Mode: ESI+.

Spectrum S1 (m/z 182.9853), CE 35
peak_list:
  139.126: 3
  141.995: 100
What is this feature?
Likely inorganic or metal-containing ion. This scan alone may not settle the call. Estimated probability 0.78. Eluted at 11.1 min.

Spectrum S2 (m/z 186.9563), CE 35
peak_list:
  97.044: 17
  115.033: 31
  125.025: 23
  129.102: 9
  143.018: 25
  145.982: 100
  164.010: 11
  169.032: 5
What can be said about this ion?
Likely inorganic or metal-containing ion. This scan alone may not settle the call. Estimated probability 0.78. Eluted at 11.0 min.

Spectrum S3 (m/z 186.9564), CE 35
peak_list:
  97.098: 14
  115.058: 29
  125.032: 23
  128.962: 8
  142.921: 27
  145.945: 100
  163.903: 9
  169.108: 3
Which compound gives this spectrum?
Likely inorganic or metal-containing ion. This scan alone may not settle the call. Estimated probability 0.78. Eluted at 11.1 min.

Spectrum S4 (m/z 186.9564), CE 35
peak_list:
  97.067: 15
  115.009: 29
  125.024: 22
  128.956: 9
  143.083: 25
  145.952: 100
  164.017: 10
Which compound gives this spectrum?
Likely inorganic or metal-containing ion. This scan alone may not settle the call. Estimated probability 0.78. Eluted at 11.0 min.

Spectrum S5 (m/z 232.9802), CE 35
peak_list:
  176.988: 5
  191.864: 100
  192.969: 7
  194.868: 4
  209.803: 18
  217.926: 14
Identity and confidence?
Likely inorganic or metal-containing ion. Estimated probability 0.65. Eluted at 11.0 min.

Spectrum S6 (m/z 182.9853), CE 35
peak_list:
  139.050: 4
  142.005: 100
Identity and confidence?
Likely inorganic or metal-containing ion. This scan alone may not settle the call. Estimated probability 0.78. Eluted at 11.0 min.

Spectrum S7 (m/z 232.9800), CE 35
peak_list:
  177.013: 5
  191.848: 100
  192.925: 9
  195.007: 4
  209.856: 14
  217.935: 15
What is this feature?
Likely inorganic or metal-containing ion. Estimated probability 0.80. Eluted at 11.1 min.

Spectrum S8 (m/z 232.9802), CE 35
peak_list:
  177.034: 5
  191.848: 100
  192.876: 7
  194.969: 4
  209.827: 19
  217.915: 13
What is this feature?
Likely inorganic or metal-containing ion. Estimated probability 0.80. Eluted at 11.1 min.

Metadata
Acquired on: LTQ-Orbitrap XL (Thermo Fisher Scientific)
Sample metadata: a blank or control run
Project: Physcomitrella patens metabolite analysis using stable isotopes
